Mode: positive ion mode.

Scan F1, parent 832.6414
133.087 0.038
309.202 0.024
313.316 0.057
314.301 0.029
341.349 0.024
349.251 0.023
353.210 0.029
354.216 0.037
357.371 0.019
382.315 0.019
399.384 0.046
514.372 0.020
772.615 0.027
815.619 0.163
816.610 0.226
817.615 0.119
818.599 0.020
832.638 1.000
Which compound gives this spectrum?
Ion formula probably C42H90NO14+. This scan alone may not settle the call. It comes off at 32.7 min.
Peaks:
- m/z 133.087 C6H13O3+
- m/z 349.251 C25H33O+
- m/z 353.210 C23H29O3+
- m/z 354.216 C15H32NO8+
- m/z 357.371 C23H49O2+
- m/z 382.315 C26H40NO+
- m/z 399.384 C25H51O3+
- m/z 815.619 C42H87O14+
- m/z 816.610 C41H86NO14+
- m/z 832.638 C42H90NO14+ (precursor)

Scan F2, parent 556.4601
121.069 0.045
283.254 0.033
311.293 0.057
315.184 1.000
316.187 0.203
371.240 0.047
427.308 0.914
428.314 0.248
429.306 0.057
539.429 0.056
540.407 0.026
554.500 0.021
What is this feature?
Formula candidates: C32H62NO6+, score 0.40. It comes off at 32.9 min.

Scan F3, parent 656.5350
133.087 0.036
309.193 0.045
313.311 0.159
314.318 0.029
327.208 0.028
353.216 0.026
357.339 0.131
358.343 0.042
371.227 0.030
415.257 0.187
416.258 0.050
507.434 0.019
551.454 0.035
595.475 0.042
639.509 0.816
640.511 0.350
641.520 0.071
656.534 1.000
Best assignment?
[M+NH4]+ of C34H70O10; a weak lead is CCCCCCCCCCCCCCCCOCCOCCOCCOCCOCCOCCOCCOCCOCCO or something close to it. Likely class: Organooxygen compounds. It comes off at 32.9 min.
Peaks:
- m/z 313.311 C20H41O2+
- m/z 357.339 C22H45O3+
- m/z 415.257 C18H39O10+
- m/z 551.454 C30H63O8+
- m/z 595.475 C32H67O9+
- m/z 639.509 C34H71O10+
- m/z 656.534 C34H74NO10+ (precursor)
Structure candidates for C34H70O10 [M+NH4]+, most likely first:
- CCCCCCCCCCCCCCCCOCCOCCOCCOCCOCCOCCOCCOCCOCCO (0.52)
- none of these (0.48)

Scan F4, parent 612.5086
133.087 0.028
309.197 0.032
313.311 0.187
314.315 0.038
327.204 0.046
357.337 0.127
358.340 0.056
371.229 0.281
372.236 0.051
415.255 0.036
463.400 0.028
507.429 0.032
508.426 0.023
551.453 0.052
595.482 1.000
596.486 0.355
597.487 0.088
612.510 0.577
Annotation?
[M+NH4]+ of C32H66O9; a weak lead is CCCCCCCCCCCCCCCCOCCOCCOCCOCCOCCOCCOCCOCCO or something close to it. Likely class: Organooxygen compounds. It comes off at 33.0 min.
Peaks:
- m/z 313.311 C20H41O2+
- m/z 327.204 C14H31O8+
- m/z 371.229 C16H35O9+
- m/z 551.453 C30H63O8+
- m/z 595.482 C32H67O9+
- m/z 612.510 C32H70NO9+ (precursor)
Structure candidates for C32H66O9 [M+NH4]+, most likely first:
- CCCCCCCCCCCCCCCCOCCOCCOCCOCCOCCOCCOCCOCCO (0.58)
- none of these (0.42)

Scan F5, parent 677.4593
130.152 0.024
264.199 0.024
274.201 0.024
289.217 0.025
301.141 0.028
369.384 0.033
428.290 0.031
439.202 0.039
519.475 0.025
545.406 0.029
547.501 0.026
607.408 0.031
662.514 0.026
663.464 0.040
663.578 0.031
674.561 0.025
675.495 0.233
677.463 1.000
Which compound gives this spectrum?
Ion formula probably C34H70KO10+. Another ion of the same compound would help confirm this. It comes off at 33.0 min.

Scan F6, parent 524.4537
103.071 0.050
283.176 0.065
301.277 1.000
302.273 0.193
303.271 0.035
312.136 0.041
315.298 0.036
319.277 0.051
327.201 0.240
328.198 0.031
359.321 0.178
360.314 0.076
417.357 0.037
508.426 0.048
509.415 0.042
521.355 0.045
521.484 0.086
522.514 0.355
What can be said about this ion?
Ion formula probably C28H62NO7+. This scan alone may not settle the call. Much of the strong signal is not assigned to this ion. It comes off at 33.0 min.

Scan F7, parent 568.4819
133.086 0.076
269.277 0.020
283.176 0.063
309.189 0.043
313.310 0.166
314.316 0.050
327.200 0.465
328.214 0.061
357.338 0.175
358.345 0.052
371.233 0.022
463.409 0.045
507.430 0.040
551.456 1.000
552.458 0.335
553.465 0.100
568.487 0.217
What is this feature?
[M+NH4]+ of C30H62O8; a weak lead is CCCCCCCCCCCCCCCCOCCOCCOCCOCCOCCOCCOCCO or something close to it. Likely class: Organooxygen compounds. It comes off at 33.1 min.
Peaks:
- m/z 283.176 C12H27O7+
- m/z 327.200 C14H31O8+
- m/z 507.430 C28H59O7+
- m/z 551.456 C30H63O8+
Structure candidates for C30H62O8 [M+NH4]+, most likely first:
- CCCCCCCCCCCCCCCCOCCOCCOCCOCCOCCOCCOCCO (0.51)
- CCCCCCCCC(CCCCCC)COCCOCCOCCOCCOCCOCCOCCO (0.04)
- none of these (0.45)

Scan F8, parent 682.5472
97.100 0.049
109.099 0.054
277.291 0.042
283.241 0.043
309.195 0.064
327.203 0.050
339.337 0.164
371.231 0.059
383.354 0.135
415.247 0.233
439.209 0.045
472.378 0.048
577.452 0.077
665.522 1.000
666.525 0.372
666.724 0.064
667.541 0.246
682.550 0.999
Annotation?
Ion formula probably C36H76NO10+. This scan alone may not settle the call. It comes off at 33.1 min.
Peaks:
- m/z 97.100 C7H13+
- m/z 277.291 C20H37+
- m/z 283.241 C21H31+
- m/z 327.203 C14H31O8+
- m/z 665.522 C36H73O10+
- m/z 682.550 C36H76NO10+ (precursor)

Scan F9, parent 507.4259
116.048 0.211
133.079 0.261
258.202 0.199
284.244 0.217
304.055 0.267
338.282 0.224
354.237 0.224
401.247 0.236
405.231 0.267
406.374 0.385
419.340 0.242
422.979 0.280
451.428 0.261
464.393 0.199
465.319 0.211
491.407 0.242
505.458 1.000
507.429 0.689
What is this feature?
Ion formula probably C28H59O7+. Another ion of the same compound would help confirm this. Much of the strong signal is not assigned to this ion. It comes off at 33.1 min.

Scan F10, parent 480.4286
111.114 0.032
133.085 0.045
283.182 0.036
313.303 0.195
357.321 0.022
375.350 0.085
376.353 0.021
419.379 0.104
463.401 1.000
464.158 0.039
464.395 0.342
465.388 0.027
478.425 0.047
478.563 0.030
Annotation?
Ion formula probably C26H58NO6+. Likely class: Organooxygen compounds. It comes off at 33.2 min.
Peaks:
- m/z 463.401 C26H55O6+
- m/z 464.395 C25H54NO6+

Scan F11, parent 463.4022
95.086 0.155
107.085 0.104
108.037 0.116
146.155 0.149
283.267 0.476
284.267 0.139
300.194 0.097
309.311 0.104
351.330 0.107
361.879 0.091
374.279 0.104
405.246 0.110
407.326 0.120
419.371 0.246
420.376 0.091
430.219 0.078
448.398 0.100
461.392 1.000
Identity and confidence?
Ion formula probably C26H55O6+. Another ion of the same compound would help confirm this. It comes off at 33.2 min.

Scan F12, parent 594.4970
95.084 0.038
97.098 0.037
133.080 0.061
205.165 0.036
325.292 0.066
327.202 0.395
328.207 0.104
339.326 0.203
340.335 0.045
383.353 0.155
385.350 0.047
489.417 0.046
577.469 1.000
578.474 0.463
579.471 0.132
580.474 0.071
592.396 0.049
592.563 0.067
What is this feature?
[M+NH4]+ of C32H64O8; a weak lead is CCCCCCCCC=CCCCCCCCCOCCOCCOCCOCCOCCOCCOCCO or something close to it. It comes off at 33.2 min.
Peaks:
- m/z 325.292 C24H37+
- m/z 327.202 C14H31O8+
- m/z 489.417 C28H57O6+
- m/z 577.469 C32H65O8+
- m/z 580.474 C31H66NO8+
Structure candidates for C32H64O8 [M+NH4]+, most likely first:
- CCCCCCCCC=CCCCCCCCCOCCOCCOCCOCCOCCOCCOCCO (0.53)
- none of these (0.47)

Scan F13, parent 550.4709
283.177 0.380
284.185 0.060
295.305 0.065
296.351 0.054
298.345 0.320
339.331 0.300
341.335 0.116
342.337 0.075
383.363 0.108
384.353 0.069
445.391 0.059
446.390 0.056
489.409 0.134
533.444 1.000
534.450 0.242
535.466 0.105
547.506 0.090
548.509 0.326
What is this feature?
Ion formula probably C30H64NO7+. This scan alone may not settle the call. It comes off at 33.3 min.
Peaks:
- m/z 283.177 C12H27O7+
- m/z 284.185 C15H26NO4+
- m/z 298.345 C20H44N+
- m/z 342.337 C21H44NO2+
- m/z 445.391 C26H53O5+
- m/z 446.390 C25H52NO5+
- m/z 533.444 C30H61O7+

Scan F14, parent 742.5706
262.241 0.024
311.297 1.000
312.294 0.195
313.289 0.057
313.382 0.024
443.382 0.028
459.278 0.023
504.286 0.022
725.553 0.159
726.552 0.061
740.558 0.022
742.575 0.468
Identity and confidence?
[M+NH4]+ of C38H76O12; a weak lead is CCCCCCCCCCCCCCCCCC(=O)OCCOCCOCCOCCOCCOCCOCCOCCOCCOCCO or something close to it. It comes off at 33.3 min.
Peaks:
- m/z 311.297 C20H39O2+
- m/z 313.289 C23H37+
- m/z 742.575 C38H80NO12+ (precursor)
Structure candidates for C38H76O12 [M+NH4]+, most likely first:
- CCCCCCCCCCCCCCCCCC(=O)OCCOCCOCCOCCOCCOCCOCCOCCOCCOCCO (0.64)
- none of these (0.36)

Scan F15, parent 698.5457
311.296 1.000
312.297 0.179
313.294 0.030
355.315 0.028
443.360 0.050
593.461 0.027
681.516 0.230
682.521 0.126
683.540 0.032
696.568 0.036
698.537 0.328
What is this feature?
[M+NH4]+ of C36H72O11; a weak lead is CCCCCCCCCCCCCCCCCC(=O)OCCOCCOCCOCCOCCOCCOCCOCCOCCO or something close to it. Likely class: Fatty Acyls. It comes off at 33.3 min.
Peaks:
- m/z 311.296 C20H39O2+
- m/z 681.516 C36H73O11+
- m/z 698.537 C36H76NO11+ (precursor)
Structure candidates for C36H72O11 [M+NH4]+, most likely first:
- CCCCCCCCCCCCCCCCCC(=O)OCCOCCOCCOCCOCCOCCOCCOCCOCCO (0.66)
- none of these (0.34)

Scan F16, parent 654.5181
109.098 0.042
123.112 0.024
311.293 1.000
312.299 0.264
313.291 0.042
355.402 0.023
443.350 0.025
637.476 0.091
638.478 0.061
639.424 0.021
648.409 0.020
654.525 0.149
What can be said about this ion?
[M+NH4]+ of C34H68O10; a weak lead is CCCCCCCCCCCCCCCCCC(=O)OCCOCCOCCOCCOCCOCCOCCOCCO or something close to it. It comes off at 33.4 min.
Peaks:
- m/z 311.293 C20H39O2+
- m/z 313.291 C23H37+
- m/z 638.478 C33H68NO10+
Structure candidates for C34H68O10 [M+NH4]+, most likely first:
- CCCCCCCCCCCCCCCCCC(=O)OCCOCCOCCOCCOCCOCCOCCOCCO (0.68)
- none of these (0.32)

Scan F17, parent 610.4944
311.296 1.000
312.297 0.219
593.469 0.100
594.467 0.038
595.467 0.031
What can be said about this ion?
[M+NH4]+ of C32H64O9; a weak lead is CCCCCCCCCCCCCCCCCC(=O)OCCOCCOCCOCCOCCOCCOCCO or something close to it. It comes off at 33.4 min.
Peaks:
- m/z 311.296 C20H39O2+
- m/z 593.469 C32H65O9+
Structure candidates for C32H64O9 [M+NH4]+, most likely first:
- CCCCCCCCCCCCCCCCCC(=O)OCCOCCOCCOCCOCCOCCOCCO (0.57)
- none of these (0.43)

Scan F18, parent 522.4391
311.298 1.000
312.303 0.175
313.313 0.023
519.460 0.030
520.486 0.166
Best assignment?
Ion formula C28H60NO7+; adduct and structure open. This scan alone may not settle the call. It comes off at 33.5 min.

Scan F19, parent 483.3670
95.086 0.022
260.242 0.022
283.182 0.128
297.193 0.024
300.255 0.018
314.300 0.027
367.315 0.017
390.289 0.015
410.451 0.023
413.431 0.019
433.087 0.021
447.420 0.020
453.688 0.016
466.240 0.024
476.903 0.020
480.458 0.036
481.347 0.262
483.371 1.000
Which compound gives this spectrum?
Ion formula C26H52NaO6+; adduct and structure open. Another ion of the same compound would help confirm this. It comes off at 33.6 min.

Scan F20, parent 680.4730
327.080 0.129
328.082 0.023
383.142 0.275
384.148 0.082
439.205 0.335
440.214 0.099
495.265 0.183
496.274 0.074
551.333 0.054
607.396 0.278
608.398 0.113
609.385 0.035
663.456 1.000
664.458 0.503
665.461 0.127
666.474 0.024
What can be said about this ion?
[M+NH4]+ of C42H63O4P, probably Tris(2,4-di-tert-butylphenyl)phosphate, CC(C)(C)c1ccc(OP(=O)(Oc2ccc(C(C)(C)C)cc2C(C)(C)C)Oc2ccc(C(C)(C)C)cc2C(C)(C)C)c(C(C)(C)C)c1. Likely class: Organic phosphoric acids and derivatives. It comes off at 34.2 min.
Peaks:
- m/z 383.142 C22H24O4P+
- m/z 439.205 C26H32O4P+
- m/z 495.265 C30H40O4P+
- m/z 551.333 C34H48O4P+
- m/z 607.396 C38H56O4P+
- m/z 663.456 C42H64O4P+
Structure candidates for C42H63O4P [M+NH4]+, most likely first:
- Tris(2,4-di-tert-butylphenyl)phosphate, CC(C)(C)c1ccc(OP(=O)(Oc2ccc(C(C)(C)C)cc2C(C)(C)C)Oc2ccc(C(C)(C)C)cc2C(C)(C)C)c(C(C)(C)C)c1 (0.81)
- none of these (0.19)

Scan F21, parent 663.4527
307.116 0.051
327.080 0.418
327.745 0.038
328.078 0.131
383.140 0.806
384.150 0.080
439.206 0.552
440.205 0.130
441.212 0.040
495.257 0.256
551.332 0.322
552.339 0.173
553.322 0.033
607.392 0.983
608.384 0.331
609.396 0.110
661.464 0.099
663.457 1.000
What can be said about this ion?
[M+H]+ of C42H63O4P, probably Tris(2,4-di-tert-butylphenyl)phosphate, CC(C)(C)c1ccc(OP(=O)(Oc2ccc(C(C)(C)C)cc2C(C)(C)C)Oc2ccc(C(C)(C)C)cc2C(C)(C)C)c(C(C)(C)C)c1. It comes off at 34.2 min.
Peaks:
- m/z 383.140 C22H24O4P+
- m/z 439.206 C26H32O4P+
- m/z 551.332 C34H48O4P+
- m/z 607.392 C38H56O4P+
- m/z 663.457 C42H64O4P+ (precursor)
Structure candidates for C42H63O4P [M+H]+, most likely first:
- Tris(2,4-di-tert-butylphenyl)phosphate, CC(C)(C)c1ccc(OP(=O)(Oc2ccc(C(C)(C)C)cc2C(C)(C)C)Oc2ccc(C(C)(C)C)cc2C(C)(C)C)c(C(C)(C)C)c1 (0.72)
- none of these (0.28)

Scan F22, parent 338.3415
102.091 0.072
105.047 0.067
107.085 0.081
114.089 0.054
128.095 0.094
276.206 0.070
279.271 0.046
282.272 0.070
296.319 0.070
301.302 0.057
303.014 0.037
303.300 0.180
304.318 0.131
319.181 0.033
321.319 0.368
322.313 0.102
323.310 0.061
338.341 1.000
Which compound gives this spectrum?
Ion formula probably C22H44NO+. This scan alone may not settle the call. It comes off at 34.3 min.

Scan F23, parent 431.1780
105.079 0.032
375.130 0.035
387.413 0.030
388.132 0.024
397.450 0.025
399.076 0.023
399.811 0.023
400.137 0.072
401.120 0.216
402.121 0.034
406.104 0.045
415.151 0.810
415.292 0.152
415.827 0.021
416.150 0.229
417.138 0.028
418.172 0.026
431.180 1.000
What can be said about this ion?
[M+H]+ of C26H26N2O2S; best candidate, uncertain: CC(C)(C)c1ccc2oc(-c3ccc(-c4nc5cc(C(C)(C)C)ccc5o4)s3)nc2c1. This scan alone may not settle the call. It comes off at 34.7 min.
Peaks:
- m/z 400.137 C25H22NO2S+
- m/z 415.151 C25H23N2O2S+
- m/z 431.180 C26H27N2O2S+ (precursor)
Structure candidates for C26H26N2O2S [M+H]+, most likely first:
- CC(C)(C)c1ccc2oc(-c3ccc(-c4nc5cc(C(C)(C)C)ccc5o4)s3)nc2c1 (0.51)
- CC1(C)CCN2CCC(C)(C)c3c2c1cc1cc(-c2nc4ccccc4s2)c(=O)oc31 (0.04)
- none of these (0.45)

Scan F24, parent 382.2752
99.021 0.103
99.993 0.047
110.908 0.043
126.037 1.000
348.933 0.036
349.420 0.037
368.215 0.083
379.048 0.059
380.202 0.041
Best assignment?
Ion formula probably C22H40NO2S+. This scan alone may not settle the call. It comes off at 34.9 min.
Peaks:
- m/z 126.037 C6H8NS+
Structure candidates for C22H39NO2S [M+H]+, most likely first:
- CCCCCCCCCCCCCCCC(=O)OCCc1scnc1C (in silico) (0.13)
- none of these (0.87)

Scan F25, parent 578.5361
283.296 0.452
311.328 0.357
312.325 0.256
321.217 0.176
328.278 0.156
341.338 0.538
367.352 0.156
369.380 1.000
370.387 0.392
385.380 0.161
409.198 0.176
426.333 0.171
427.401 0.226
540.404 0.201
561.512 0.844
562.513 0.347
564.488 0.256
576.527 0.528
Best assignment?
Neutral losses: NH3 to 561.512. It comes off at 35.0 min.

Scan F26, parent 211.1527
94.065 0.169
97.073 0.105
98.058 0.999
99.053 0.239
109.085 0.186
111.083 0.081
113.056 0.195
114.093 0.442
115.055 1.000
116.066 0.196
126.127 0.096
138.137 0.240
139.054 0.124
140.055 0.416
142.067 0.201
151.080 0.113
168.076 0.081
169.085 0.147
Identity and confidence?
Ion formula probably C13H23S+. This spectrum alone may not be enough to confirm it. Much of the strong signal is not assigned to this ion. It comes off at 41.0 min.

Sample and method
Organism: Micromonospora aurantiaca
MS platform: micrOTOF-Q II
Preparation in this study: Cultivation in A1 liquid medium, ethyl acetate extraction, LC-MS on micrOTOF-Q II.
Extract: ethyl acetate
Material: culture extract
Medium: A1 liquid medium
Dataset: Dataset Creation from GNPS Molcular Networking - LOTE03
Keywords: Marine, Bacteria
Accession: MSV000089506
